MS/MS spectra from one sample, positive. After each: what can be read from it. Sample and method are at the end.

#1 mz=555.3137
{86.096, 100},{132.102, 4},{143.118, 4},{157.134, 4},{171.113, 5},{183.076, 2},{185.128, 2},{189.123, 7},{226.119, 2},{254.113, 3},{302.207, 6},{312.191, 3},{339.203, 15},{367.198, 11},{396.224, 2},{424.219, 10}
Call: C25H43N6O8+; most likely C25H42N6O8 as [M+H]+. No structure assigned. (p = 0.74). Observed at 2.6 min.
Fragment ions: m/z 424.219 C19H30N5O6+ | m/z 367.198 C17H27N4O5+ | m/z 302.207 C14H28N3O4+ | m/z 189.123 C8H17N2O3+ | m/z 171.113 C8H15N2O2+ | m/z 132.102 C6H14NO2+ | m/z 86.096 C5H12N+

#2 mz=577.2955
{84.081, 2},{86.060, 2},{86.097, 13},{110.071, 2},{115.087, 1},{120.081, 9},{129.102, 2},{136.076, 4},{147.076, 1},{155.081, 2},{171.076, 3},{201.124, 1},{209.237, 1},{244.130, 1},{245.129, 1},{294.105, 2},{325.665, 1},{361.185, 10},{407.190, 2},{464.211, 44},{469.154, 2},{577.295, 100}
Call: C25H42N6NaO8+; most likely C25H42N6O8 as [M+Na]+. No structure assigned. (p = 0.81). Observed at 2.6 min.
Fragment ions: m/z 577.295 C25H42N6NaO8+ (precursor) | m/z 464.211 C19H31N5NaO7+ | m/z 171.076 C7H11N2O3+ | m/z 155.081 C7H11N2O2+ | m/z 136.076 C8H10NO+ | m/z 129.102 C6H13N2O+ | m/z 120.081 C8H10N+ | m/z 110.071 C5H8N3+ | m/z 86.097 C5H12N+

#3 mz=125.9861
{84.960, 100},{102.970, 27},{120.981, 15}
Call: Probably not a sample metabolite as such: calcium adduct ion, CaC3H4NO2+. (p = 0.65). Observed at 2.7 min.

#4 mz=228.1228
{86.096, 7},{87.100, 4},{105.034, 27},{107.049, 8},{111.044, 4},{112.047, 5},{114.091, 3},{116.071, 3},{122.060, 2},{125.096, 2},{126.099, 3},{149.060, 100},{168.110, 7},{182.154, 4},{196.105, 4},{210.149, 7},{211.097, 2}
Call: Likely 2-(2-Hydroxyethoxy)ethyl benzoate, O=C(OCCOCCO)c1ccccc1 (C11H14O4, [M+NH4]+). Likely class: Benzene and substituted derivatives. (p = 0.71). Observed at 2.7 min.
Fragment ions: m/z 149.060 C9H9O2+ | m/z 111.044 C6H7O2+ | m/z 107.049 C7H7O+ | m/z 105.034 C7H5O+ benzoyl
Chance of each structure for C11H14O4 [M+NH4]+: 2-(2-Hydroxyethoxy)ethyl benzoate, O=C(OCCOCCO)c1ccccc1 (71%) | other (29%)

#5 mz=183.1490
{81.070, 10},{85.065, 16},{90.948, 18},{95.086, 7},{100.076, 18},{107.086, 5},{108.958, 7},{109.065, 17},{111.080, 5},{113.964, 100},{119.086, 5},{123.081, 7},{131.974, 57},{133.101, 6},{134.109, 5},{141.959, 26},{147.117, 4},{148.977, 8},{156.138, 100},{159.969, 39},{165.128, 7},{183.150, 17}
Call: Tentative composition C10H19N2O+. A better scan would help confirm this. Much of the strong signal is not assigned to this ion. Observed at 2.7 min.

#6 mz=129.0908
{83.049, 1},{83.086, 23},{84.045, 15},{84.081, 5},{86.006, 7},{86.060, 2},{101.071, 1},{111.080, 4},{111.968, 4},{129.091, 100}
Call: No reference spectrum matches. Formula: undetermined. Losses from the precursor: H2O to 111.080, CH2O2 to 83.086. Low-mass fragments fit 111.080 C7H11O+, 86.060 C4H8NO+, 84.081 C5H10N+, 84.045 C4H6NO+, 83.086 C6H11+. Observed at 2.8 min.

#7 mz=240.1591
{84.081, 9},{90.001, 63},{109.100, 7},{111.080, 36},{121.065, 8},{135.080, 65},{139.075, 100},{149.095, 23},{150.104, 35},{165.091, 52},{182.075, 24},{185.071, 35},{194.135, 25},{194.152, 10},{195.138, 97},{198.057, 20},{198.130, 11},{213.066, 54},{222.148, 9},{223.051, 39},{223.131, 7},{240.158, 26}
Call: The ion is C13H22NO3+. A better scan would help confirm this. (p = 0.95). Observed at 2.8 min.
Fragment ions: m/z 240.158 C13H22NO3+ (precursor) | m/z 195.138 C12H19O2+ | m/z 165.091 C10H13O2+ | m/z 150.104 C10H14O+• | m/z 149.095 C10H13O+ | m/z 139.075 C8H11O2+ | m/z 135.080 C9H11O+ | m/z 121.065 C8H9O+ | m/z 111.080 C7H11O+ | m/z 109.100 C8H13+ | m/z 84.081 C5H10N+

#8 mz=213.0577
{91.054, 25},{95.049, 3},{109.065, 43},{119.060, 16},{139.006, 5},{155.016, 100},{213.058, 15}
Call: [M+H]+ of C10H12O3S; a weak lead is 1-(4-methylphenyl)sulfonylpropan-2-one, CC(=O)CS(=O)(=O)c1ccc(C)cc1 or something close to it. Likely class: Benzene and substituted derivatives. (p = 0.52). Observed at 2.8 min.
Fragment ions: m/z 213.058 C10H13O3S+ (precursor) | m/z 155.016 C7H7O2S+ | m/z 109.065 C7H9O+ | m/z 91.054 C7H7+
Chance of each structure for C10H12O3S [M+H]+: 1-(4-methylphenyl)sulfonylpropan-2-one, CC(=O)CS(=O)(=O)c1ccc(C)cc1 (46%) | other (54%)

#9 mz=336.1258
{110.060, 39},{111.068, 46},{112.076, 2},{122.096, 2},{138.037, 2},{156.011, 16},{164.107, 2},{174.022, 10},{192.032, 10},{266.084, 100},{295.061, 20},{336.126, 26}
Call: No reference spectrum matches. Formula candidates: C17H22NO4S+ (score 0.85, explains 92%). Top candidate: [M+H]+ of C17H21NO4S. Under C17H22NO4S+: peaks explained: 266.084 C13H16NO3S+, 192.032 C6H10NO4S+, 174.022 C6H8NO3S+, 156.011 C6H6NO2S+, 110.060 C6H8NO+. Observed at 2.8 min.

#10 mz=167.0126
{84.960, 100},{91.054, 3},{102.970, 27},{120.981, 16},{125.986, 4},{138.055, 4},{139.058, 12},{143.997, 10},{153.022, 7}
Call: Likely inorganic or metal-containing ion. (p = 0.80). Observed at 2.9 min.

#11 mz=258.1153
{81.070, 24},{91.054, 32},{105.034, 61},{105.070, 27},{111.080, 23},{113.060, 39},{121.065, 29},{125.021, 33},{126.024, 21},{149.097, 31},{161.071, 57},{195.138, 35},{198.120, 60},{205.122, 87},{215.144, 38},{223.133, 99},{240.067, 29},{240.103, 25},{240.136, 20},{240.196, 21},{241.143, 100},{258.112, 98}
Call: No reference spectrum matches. Formula: undetermined. Low-mass fragments fit 149.097 C10H13O+, 121.065 C8H9O+, 113.060 C6H9O2+, 111.080 C7H11O+, 105.070 C8H9+, 91.054 C7H7+, 81.070 C6H9+. Observed at 2.9 min.

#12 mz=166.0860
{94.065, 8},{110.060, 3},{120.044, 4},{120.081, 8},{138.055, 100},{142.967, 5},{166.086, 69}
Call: Tentatively benzocaine, CCOC(=O)c1ccc(N)cc1 (C9H11NO2, [M+H]+). (p = 0.67). Observed at 3.0 min.
Fragment ions: m/z 166.086 C9H12NO2+ (precursor) | m/z 138.055 C7H8NO2+ | m/z 120.081 C8H10N+ | m/z 120.044 C7H6NO+ | m/z 94.065 C6H8N+
Chance of each structure for C9H11NO2 [M+H]+: benzocaine, CCOC(=O)c1ccc(N)cc1 (67%) | Ethyl 3-aminobenzoate, CCOC(=O)c1cccc(N)c1 (10%) | other (23%)

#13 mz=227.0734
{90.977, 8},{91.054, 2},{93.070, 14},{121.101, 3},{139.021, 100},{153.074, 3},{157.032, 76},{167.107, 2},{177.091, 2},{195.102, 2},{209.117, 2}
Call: C11H15O3S+; most likely C11H14O3S as [M+H]+. No structure assigned. (p = 0.82). Observed at 3.0 min.
Fragment ions: m/z 157.032 C7H9O2S+ | m/z 139.021 C7H7OS+ | m/z 93.070 C7H9+

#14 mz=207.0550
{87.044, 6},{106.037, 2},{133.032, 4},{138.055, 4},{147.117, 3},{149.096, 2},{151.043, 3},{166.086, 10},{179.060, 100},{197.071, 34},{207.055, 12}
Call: Likely phenazine-1-carboxylic acid, O=C(O)c1cccc2nc3ccccc3nc12 (C13H8N2O2, [M+H-H2O]+). (p = 0.86). Observed at 3.0 min.
Fragment ions: m/z 207.055 C13H7N2O+ (precursor) | m/z 179.060 C12H7N2+
Chance of each structure for C13H8N2O2 [M+H-H2O]+: phenazine-1-carboxylic acid, O=C(O)c1cccc2nc3ccccc3nc12 (86%) | other (14%)

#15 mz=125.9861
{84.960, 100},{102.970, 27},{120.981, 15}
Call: Probably not a sample metabolite as such: calcium adduct ion, CaC3H4NO2+. (p = 0.65). Observed at 3.0 min.

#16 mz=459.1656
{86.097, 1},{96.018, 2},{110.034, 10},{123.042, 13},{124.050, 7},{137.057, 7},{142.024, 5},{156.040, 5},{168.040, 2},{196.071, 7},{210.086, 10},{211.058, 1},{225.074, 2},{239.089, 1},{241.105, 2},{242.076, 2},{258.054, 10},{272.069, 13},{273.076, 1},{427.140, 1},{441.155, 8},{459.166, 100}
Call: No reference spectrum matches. Formula candidates: C17H27N6O7S+ (score 0.17, explains 100%). Losses from the precursor: H2O to 441.155. Low-mass fragments fit 168.040 C6H6N3O3+, 86.097 C5H12N+. Observed at 3.0 min.

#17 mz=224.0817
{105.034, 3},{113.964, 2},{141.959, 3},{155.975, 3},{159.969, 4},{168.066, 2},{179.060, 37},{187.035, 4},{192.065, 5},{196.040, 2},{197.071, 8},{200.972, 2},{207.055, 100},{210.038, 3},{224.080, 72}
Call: Likely phenazine-1-carboxamide, NC(=O)c1cccc2nc3ccccc3nc12 (C13H9N3O, [M+H]+). Likely class: Diazanaphthalenes. (p = 0.86). Observed at 3.1 min.
Fragment ions: m/z 224.080 C13H10N3O+ (precursor) | m/z 207.055 C13H7N2O+ | m/z 197.071 C12H9N2O+ | m/z 179.060 C12H7N2+
Chance of each structure for C13H9N3O [M+H]+: phenazine-1-carboxamide, NC(=O)c1cccc2nc3ccccc3nc12 (86%) | other (14%)

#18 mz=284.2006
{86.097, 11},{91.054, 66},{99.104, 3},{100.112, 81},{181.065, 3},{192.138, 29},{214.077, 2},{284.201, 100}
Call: Tentatively benzyl-diethyl-(2-phenoxyethyl)azanium, CC[N+](CC)(CCOc1ccccc1)Cc1ccccc1 (C19H26NO, [M]+). (p = 0.67). Observed at 3.1 min.
Fragment ions: m/z 284.201 C19H26NO+ (precursor) | m/z 192.138 C12H18NO+ | m/z 100.112 C6H14N+ | m/z 91.054 C7H7+ | m/z 86.097 C5H12N+
Chance of each structure for C19H26NO [M]+: benzyl-diethyl-(2-phenoxyethyl)azanium, CC[N+](CC)(CCOc1ccccc1)Cc1ccccc1 (67%) | other (33%)

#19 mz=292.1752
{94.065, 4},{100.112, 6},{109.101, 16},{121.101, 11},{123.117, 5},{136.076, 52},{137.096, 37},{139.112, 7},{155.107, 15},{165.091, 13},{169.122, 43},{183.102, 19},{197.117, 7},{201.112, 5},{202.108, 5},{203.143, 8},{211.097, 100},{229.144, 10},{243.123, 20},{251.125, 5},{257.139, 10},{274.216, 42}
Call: Tentative composition C13H26NO6+. (p = 0.83). Observed at 3.2 min.
Fragment ions: m/z 257.139 C13H21O5+ | m/z 243.123 C12H19O5+ | m/z 229.144 C12H21O4+ | m/z 211.097 C11H15O4+ | m/z 202.108 C9H16NO4+ | m/z 201.112 C10H17O4+ | m/z 197.117 C11H17O3+ | m/z 183.102 C10H15O3+ | m/z 169.122 C10H17O2+ | m/z 165.091 C10H13O2+ | m/z 155.107 C9H15O2+ | m/z 139.112 C9H15O+ | m/z 137.096 C9H13O+ | m/z 123.117 C9H15+ | m/z 121.101 C9H13+ | m/z 109.101 C8H13+

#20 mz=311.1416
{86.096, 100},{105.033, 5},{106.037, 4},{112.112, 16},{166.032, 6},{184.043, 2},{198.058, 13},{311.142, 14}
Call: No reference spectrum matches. Formula candidates: C15H23N2O3S+ (score 0.82, explains 100%). Top candidate: [M+H]+ of C15H22N2O3S. Under C15H23N2O3S+: fragment formulas: 198.058 C9H12NO2S+, 166.032 C8H8NOS+, 112.112 C7H14N+, 105.033 C7H5O+, 86.096 C5H12N+. Observed at 3.2 min.

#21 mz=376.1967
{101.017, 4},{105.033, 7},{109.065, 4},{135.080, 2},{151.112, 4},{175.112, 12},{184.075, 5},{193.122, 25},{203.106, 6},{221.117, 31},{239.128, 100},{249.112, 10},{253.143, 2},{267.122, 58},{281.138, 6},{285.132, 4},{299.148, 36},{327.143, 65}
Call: Tentative composition C17H30NO8+. (p = 0.80). Observed at 3.2 min.
Fragment ions: m/z 327.143 C16H23O7+ | m/z 299.148 C15H23O6+ | m/z 285.132 C14H21O6+ | m/z 281.138 C15H21O5+ | m/z 267.122 C14H19O5+ | m/z 249.112 C14H17O4+ | m/z 239.128 C13H19O4+ | m/z 203.106 C13H15O2+ | m/z 193.122 C12H17O2+ | m/z 184.075 C12H10NO+ | m/z 175.112 C12H15O+ | m/z 109.065 C7H9O+ | m/z 105.033 C7H5O+

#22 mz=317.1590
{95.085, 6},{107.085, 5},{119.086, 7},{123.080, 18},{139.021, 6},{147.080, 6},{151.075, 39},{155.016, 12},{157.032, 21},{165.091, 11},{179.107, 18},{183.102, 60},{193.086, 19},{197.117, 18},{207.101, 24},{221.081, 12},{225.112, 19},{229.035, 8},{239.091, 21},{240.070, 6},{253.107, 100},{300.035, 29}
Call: Tentative composition C15H25O7+. (p = 0.83). Observed at 3.2 min.
Fragment ions: m/z 253.107 C13H17O5+ | m/z 239.091 C12H15O5+ | m/z 225.112 C12H17O4+ | m/z 221.081 C12H13O4+ | m/z 207.101 C12H15O3+ | m/z 197.117 C11H17O3+ | m/z 183.102 C10H15O3+ | m/z 179.107 C11H15O2+ | m/z 165.091 C10H13O2+ | m/z 151.075 C9H11O2+ | m/z 147.080 C10H11O+ | m/z 123.080 C8H11O+ | m/z 119.086 C9H11+ | m/z 107.085 C8H11+ | m/z 95.085 C7H11+
Chance of each structure for C15H24O7 [M+H]+: COC(=O)CC1C2C(OC)OCC2(C)C(C)(C(=O)OC)C1O (21%) | trimethyl 3-acetylheptane-1,3,5-tricarboxylate, CCC(CC(CCC(=O)OC)(C(C)=O)C(=O)OC)C(=O)OC (9%) | dimethyl 2-(4-ethyl-6-hydroxy-2,5-dioxohexyl)pentanedioate, CCC(CC(=O)CC(CCC(=O)OC)C(=O)OC)C(=O)CO (6%) | other (64%)

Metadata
Species: Homo sapiens
Acquired on: Q Exactive
Preparation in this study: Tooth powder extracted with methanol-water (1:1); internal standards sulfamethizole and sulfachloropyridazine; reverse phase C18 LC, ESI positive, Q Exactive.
Material: tooth powder
Method: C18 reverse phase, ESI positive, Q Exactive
Clinical group: no disease reported
Extract: methanol-water (1:1)
Project: phase2 1000 teeth
MassIVE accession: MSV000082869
